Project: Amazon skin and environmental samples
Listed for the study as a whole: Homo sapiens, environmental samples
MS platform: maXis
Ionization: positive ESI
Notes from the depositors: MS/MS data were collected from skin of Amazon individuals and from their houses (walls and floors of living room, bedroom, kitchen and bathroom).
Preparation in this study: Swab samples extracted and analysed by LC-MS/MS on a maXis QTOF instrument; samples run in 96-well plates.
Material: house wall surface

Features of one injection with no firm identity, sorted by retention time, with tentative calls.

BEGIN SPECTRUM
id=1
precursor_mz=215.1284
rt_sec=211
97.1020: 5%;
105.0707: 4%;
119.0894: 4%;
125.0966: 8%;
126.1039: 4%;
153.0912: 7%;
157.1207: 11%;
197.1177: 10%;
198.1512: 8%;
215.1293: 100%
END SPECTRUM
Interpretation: Ion formula probably C11H19O4+.

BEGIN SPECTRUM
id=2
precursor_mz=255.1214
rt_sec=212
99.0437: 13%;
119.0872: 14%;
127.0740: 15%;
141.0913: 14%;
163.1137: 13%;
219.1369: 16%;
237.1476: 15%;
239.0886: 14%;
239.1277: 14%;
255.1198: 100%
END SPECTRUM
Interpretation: Ion formula probably C11H20NaO5+. Another ion of the same compound would help confirm this.

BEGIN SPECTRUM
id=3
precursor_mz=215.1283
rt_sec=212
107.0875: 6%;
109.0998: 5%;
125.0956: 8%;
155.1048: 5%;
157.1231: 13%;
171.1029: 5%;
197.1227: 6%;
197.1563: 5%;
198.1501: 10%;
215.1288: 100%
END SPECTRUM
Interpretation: Ion formula probably C11H19O4+.

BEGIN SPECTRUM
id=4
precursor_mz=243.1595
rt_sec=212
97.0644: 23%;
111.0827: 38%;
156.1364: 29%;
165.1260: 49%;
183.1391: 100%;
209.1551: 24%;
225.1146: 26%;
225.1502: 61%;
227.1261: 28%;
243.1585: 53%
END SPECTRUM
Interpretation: Ion formula probably C13H23O4+. A better scan would help confirm this.

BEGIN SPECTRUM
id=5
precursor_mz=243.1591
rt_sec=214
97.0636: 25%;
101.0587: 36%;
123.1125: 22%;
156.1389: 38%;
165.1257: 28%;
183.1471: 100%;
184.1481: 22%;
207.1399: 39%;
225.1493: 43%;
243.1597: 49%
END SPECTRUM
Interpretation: Ion formula probably C13H23O4+. Some main peaks are unassigned, so the spectrum may be mixed.

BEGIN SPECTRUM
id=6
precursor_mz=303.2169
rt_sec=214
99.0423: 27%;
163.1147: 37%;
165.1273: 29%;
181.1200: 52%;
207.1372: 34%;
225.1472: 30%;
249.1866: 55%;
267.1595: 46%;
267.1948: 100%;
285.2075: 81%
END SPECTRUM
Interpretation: The ion is C16H31O5+. Some main peaks are unassigned, so the spectrum may be mixed.

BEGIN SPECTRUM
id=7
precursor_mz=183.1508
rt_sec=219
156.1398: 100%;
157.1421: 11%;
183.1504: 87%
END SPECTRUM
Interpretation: Ion formula probably C10H19N2O+. A better scan would help confirm this.

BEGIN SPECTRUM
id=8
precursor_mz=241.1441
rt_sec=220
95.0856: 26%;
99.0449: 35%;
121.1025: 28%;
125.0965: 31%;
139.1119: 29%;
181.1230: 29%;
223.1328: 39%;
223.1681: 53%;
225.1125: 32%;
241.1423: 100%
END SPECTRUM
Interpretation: C13H21O4+; most likely C13H20O4 as [M+H]+. No structure assigned.

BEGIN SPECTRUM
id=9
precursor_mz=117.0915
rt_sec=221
75.0451: 11%;
87.0434: 4% C4H7O2+ (C2H6 lost);
88.8865: 1%;
89.0596: 18% C4H9O2+ (C2H4 lost);
90.0609: 3%;
99.0760: 3%;
101.0576: 3%;
117.0915: 100% C6H13O2+ precursor
END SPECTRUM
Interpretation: C6H13O2+; most likely C6H12O2 as [M+H]+. No structure assigned. A better scan would help confirm this. (p = 0.93).
Chance of each structure for C6H12O2 [M+H]+: hexanoate, CCCCCC(=O)O 0.25; 2-Methylvaleric Acid, CCCC(C)C(=O)O 0.09; CCC(C)CC(=O)O 0.06; 2-ethylbutyric acid, CCC(CC)C(=O)O 0.05; 4-Methylvaleric acid, CC(C)CCC(=O)O 0.05; other 0.50

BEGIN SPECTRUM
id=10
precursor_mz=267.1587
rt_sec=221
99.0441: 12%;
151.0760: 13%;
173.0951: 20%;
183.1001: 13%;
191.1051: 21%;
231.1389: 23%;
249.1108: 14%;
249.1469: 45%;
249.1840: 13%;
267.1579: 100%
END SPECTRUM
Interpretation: The ion is C15H23O4+. A better scan would help confirm this.

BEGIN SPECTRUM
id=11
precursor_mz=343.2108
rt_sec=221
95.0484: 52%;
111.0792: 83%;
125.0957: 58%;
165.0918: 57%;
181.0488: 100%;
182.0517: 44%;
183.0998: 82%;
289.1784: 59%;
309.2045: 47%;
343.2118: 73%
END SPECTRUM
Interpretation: Ion formula probably C18H31O6+. A better scan would help confirm this.

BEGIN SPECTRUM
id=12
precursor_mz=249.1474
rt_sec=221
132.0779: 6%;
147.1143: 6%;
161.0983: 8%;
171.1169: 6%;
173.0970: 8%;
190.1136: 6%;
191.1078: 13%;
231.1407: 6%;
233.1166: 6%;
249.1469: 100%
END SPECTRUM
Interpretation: Ion formula probably C13H22NaO3+. A better scan would help confirm this.

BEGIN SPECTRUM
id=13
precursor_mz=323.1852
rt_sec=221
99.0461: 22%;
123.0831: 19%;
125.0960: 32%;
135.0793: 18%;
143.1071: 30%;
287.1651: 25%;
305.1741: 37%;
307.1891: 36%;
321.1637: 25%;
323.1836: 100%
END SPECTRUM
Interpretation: Ion formula probably C18H27O5+.

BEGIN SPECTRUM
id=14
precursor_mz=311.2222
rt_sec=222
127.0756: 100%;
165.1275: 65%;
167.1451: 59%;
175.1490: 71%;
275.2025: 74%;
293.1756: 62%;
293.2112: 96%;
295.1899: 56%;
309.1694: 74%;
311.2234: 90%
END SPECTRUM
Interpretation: The ion is C18H31O4+.

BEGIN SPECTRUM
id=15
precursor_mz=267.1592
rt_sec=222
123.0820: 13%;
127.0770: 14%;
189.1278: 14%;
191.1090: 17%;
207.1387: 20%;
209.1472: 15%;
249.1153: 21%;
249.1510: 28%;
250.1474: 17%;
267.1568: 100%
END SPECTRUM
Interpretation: Neutral losses: C2H4O2 to 207.1387.
